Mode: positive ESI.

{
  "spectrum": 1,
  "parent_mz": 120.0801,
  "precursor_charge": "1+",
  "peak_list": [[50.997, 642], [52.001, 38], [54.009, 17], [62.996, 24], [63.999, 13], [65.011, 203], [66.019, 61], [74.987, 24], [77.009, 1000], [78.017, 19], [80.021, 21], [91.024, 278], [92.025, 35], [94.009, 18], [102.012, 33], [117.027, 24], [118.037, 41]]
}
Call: Tentative composition C8H10N+. This scan alone may not settle the call. Some main peaks are unassigned, so the spectrum may be mixed. RT 1.1 min.

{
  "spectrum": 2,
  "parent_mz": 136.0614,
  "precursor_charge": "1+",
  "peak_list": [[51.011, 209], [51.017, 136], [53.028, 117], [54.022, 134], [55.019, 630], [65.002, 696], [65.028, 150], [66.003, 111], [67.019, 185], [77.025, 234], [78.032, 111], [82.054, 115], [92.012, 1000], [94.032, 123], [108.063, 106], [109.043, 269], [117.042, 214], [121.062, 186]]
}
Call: Tentative composition C5H6N5+. Some main peaks are unassigned, so the spectrum may be mixed. RT 1.1 min.

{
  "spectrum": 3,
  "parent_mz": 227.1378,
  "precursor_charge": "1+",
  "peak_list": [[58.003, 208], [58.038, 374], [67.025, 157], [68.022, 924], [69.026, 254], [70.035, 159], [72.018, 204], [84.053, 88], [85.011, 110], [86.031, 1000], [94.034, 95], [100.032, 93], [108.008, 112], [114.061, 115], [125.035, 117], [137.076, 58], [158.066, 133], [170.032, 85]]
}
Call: Tentative composition C11H19N2O3+. This scan alone may not settle the call. Some main peaks are unassigned, so the spectrum may be mixed. RT 1.0 min.

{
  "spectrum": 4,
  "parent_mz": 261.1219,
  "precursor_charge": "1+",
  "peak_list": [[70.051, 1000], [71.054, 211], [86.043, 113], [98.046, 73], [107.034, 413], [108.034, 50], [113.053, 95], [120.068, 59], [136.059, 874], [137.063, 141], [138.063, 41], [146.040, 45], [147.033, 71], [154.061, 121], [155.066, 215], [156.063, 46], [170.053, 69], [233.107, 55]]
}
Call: Ion formula C14H17N2O3+; adduct and structure open. This scan alone may not settle the call. Some main peaks are unassigned, so the spectrum may be mixed. RT 0.9 min.

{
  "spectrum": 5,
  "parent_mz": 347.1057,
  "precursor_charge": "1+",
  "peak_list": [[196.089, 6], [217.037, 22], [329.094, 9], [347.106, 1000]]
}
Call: Tentative composition C20H16ClN4+. This scan alone may not settle the call. RT 1.3 min.

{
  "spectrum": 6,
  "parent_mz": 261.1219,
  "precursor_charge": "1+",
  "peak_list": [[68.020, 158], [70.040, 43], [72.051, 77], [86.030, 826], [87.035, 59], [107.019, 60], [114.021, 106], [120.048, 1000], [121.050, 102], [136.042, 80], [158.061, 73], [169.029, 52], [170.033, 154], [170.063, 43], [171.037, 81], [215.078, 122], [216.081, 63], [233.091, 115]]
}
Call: Ion formula C14H17N2O3+; adduct and structure open. This scan alone may not settle the call. Some main peaks are unassigned, so the spectrum may be mixed. RT 1.0 min.

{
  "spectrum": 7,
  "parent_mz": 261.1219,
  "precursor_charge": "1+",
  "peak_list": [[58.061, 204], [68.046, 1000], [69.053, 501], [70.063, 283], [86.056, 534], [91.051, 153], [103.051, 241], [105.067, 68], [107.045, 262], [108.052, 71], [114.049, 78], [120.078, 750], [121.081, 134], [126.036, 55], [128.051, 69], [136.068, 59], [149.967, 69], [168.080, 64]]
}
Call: Ion formula C14H17N2O3+; adduct and structure open. This scan alone may not settle the call. RT 1.0 min.

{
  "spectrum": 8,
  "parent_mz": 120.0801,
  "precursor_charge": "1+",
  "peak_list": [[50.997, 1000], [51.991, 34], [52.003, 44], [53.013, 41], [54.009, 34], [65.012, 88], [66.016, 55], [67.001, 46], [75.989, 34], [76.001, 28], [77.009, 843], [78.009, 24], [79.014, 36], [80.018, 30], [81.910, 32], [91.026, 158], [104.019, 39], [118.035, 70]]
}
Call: Tentative composition C8H10N+. This scan alone may not settle the call. Some main peaks are unassigned, so the spectrum may be mixed. RT 1.0 min.

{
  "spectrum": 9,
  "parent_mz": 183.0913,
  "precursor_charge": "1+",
  "peak_list": [[55.008, 66], [55.043, 78], [56.956, 64], [65.030, 36], [70.054, 294], [80.034, 37], [84.029, 40], [89.027, 131], [91.038, 39], [95.057, 43], [96.068, 48], [115.041, 1000], [116.043, 154], [140.036, 152], [141.043, 128, "C9H5N2+ (C3H6 lost)"], [154.053, 110], [168.053, 236], [181.060, 46]]
}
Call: C12H11N2+; most likely C12H10N2 as [M+H]+. No structure assigned. This scan alone may not settle the call. (p = 0.86). RT 1.1 min.
Possible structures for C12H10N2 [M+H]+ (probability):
- Harman, Cc1nccc2c1[nH]c1ccccc12, p=0.29
- Marinoquinoline A, Cc1nc2ccccc2c2cc[nH]c12, p=0.07
- Marinoquinoline J, Cn1cc2nccc-2c2ccccc21, p=0.04
- not listed, p=0.60

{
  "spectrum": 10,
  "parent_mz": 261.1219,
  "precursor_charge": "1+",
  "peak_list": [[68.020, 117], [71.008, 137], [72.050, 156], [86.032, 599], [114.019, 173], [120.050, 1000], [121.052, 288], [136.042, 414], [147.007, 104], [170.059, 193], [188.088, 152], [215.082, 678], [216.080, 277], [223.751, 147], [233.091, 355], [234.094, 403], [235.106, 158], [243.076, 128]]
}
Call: Ion formula C14H17N2O3+; adduct and structure open. RT 1.0 min.

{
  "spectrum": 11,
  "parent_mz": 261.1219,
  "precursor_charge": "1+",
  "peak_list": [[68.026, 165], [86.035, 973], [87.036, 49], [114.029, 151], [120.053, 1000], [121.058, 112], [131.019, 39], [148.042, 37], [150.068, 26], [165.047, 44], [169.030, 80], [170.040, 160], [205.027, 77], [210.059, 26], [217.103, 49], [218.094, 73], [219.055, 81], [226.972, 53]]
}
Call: C14H17N2O3+; most likely C14H16N2O3 as [M+H]+. No structure assigned. This scan alone may not settle the call. (p = 0.93). RT 1.1 min.
Possible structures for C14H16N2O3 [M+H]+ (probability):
- cyclo(Phe-4-Hyp), O=C1C(Cc2ccccc2)N=C(O)C2CC(O)CN12, p=0.44
- cyclo(-L-Phe-D-6-Hyp), O=C1C(Cc2ccccc2)N=C(O)C2(O)CCCN12, p=0.23
- 3S-hydroxylcyclo(S-Pro-S-Phe), O=C1NC(Cc2ccccc2)C(=O)N2C(O)CCC12, p=0.05
- not listed, p=0.28

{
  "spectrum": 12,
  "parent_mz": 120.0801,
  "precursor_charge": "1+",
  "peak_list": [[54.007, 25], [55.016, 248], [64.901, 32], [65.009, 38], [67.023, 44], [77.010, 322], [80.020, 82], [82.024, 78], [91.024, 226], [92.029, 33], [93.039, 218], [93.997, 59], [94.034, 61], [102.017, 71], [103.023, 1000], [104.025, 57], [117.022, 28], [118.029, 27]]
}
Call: Tentative composition C8H10N+. Some main peaks are unassigned, so the spectrum may be mixed. RT 1.1 min.

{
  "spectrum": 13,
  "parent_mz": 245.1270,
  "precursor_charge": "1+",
  "peak_list": [[70.040, 1000], [80.916, 136], [120.055, 443], [154.041, 92], [155.051, 71], [217.111, 167], [219.111, 73, "C12H15N2O2+ (C2H2 lost)"], [230.048, 43]]
}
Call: Tentatively cyclo(L-Phe-D-Pro), O=C1NC(Cc2ccccc2)C(=O)N2CCCC12 or a related isomer (C14H16N2O2, [M+H]+). This scan alone may not settle the call. (p = 0.58). RT 1.2 min.
Possible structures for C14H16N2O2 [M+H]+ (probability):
- cyclo(L-Phe-D-Pro), O=C1NC(Cc2ccccc2)C(=O)N2CCCC12, p=0.35
- not listed, p=0.65

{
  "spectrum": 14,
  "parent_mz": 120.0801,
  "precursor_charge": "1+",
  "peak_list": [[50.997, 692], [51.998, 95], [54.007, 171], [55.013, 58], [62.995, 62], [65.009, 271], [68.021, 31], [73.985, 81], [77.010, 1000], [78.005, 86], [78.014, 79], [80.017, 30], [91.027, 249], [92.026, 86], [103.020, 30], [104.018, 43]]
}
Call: Tentative composition C8H10N+. This scan alone may not settle the call. Some main peaks are unassigned, so the spectrum may be mixed. RT 1.1 min.

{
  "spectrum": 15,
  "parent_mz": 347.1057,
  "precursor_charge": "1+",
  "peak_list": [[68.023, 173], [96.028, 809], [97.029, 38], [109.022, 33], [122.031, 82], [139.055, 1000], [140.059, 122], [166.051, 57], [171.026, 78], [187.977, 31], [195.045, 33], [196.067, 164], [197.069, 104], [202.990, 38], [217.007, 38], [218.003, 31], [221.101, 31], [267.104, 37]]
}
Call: Tentative composition C20H16ClN4+. This scan alone may not settle the call. Some main peaks are unassigned, so the spectrum may be mixed. RT 1.2 min.

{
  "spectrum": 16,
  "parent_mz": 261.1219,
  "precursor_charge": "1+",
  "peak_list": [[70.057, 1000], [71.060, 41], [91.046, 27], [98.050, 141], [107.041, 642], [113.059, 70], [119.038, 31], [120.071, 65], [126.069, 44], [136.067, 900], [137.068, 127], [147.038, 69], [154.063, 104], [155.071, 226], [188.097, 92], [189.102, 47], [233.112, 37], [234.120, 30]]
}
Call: Ion formula C14H17N2O3+; adduct and structure open. This scan alone may not settle the call. Some main peaks are unassigned, so the spectrum may be mixed. RT 1.0 min.

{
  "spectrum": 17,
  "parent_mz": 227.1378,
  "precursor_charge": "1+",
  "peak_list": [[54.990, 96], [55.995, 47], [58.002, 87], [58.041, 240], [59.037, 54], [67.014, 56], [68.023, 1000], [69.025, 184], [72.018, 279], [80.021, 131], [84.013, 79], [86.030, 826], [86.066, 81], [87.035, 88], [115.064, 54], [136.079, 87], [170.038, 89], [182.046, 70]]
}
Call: Tentative composition C11H19N2O3+. This scan alone may not settle the call. Some main peaks are unassigned, so the spectrum may be mixed. RT 1.0 min.

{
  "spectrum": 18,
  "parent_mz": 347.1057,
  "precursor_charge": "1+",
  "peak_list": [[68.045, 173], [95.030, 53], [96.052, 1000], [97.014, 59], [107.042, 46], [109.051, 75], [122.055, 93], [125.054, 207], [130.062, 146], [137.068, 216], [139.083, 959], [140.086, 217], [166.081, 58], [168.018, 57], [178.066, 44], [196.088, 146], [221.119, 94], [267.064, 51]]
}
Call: Tentative composition C20H16ClN4+. This scan alone may not settle the call. Some main peaks are unassigned, so the spectrum may be mixed. RT 1.2 min.

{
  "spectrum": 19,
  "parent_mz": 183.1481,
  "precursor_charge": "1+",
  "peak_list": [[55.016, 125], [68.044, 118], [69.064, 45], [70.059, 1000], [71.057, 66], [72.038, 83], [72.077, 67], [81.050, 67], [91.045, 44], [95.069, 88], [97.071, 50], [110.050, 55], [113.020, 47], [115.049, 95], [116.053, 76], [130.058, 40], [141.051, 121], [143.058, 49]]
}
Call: Tentative composition C10H19N2O+. This scan alone may not settle the call. Some main peaks are unassigned, so the spectrum may be mixed. RT 1.2 min.

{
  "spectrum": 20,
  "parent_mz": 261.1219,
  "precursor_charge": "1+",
  "peak_list": [[58.006, 90], [58.043, 232], [68.026, 705], [82.921, 79], [86.036, 1000], [87.041, 124], [91.027, 188], [103.030, 264], [120.053, 831], [132.036, 110], [135.028, 130], [145.041, 86, "C8H5N2O+ (C6H12O2 lost)"], [153.039, 100], [169.030, 174], [170.038, 261], [184.069, 101], [192.952, 97], [219.064, 94]]
}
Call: C14H17N2O3+; most likely C14H16N2O3 as [M+H]+. No structure assigned. This scan alone may not settle the call. (p = 0.93). RT 1.1 min.
Possible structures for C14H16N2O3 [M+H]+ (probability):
- cyclo(Phe-4-Hyp), O=C1C(Cc2ccccc2)N=C(O)C2CC(O)CN12, p=0.44
- cyclo(-L-Phe-D-6-Hyp), O=C1C(Cc2ccccc2)N=C(O)C2(O)CCCN12, p=0.23
- 3S-hydroxylcyclo(S-Pro-S-Phe), O=C1NC(Cc2ccccc2)C(=O)N2C(O)CCC12, p=0.05
- not listed, p=0.28

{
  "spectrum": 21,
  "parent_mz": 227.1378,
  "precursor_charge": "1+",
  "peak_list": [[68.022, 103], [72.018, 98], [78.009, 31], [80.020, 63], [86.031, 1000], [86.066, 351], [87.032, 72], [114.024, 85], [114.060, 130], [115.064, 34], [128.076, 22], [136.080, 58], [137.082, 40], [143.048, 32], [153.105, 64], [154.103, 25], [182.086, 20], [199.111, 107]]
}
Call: Tentative composition C11H19N2O3+. This scan alone may not settle the call. Some main peaks are unassigned, so the spectrum may be mixed. RT 1.0 min.

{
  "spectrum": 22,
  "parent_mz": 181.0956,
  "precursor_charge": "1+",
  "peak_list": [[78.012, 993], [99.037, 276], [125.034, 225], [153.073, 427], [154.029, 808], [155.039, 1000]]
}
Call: Ion formula C9H13N2O2+; adduct and structure open. This scan alone may not settle the call. RT 1.0 min.

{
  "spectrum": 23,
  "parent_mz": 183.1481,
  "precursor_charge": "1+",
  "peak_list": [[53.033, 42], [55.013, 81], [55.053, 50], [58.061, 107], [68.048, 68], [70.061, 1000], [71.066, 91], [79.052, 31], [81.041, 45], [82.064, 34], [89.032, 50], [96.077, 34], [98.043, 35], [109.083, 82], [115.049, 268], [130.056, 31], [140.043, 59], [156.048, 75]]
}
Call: Tentative composition C10H19N2O+. This scan alone may not settle the call. Some main peaks are unassigned, so the spectrum may be mixed. RT 1.2 min.

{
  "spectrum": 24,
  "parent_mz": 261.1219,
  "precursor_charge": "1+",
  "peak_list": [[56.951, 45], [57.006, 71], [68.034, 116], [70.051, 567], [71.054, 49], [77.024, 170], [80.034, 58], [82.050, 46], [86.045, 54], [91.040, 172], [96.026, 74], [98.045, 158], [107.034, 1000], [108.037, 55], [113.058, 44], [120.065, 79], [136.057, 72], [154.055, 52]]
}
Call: Ion formula C14H17N2O3+; adduct and structure open. This scan alone may not settle the call. Some main peaks are unassigned, so the spectrum may be mixed. RT 0.9 min.

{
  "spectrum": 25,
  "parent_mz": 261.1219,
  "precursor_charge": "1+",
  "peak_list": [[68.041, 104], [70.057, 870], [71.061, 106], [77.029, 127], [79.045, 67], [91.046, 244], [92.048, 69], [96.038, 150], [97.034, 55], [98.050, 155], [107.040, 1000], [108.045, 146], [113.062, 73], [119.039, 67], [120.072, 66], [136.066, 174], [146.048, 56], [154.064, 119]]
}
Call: Ion formula C14H17N2O3+; adduct and structure open. This scan alone may not settle the call. Some main peaks are unassigned, so the spectrum may be mixed. RT 1.0 min.

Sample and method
Source: Antarctic bacteria
Mass spectrometer: Agilent QTOF
Treatment: untreated control
Medium: M1
Study: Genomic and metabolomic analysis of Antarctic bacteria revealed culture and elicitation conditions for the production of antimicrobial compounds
Tags: Metabolome, Antarctic, Bacteria
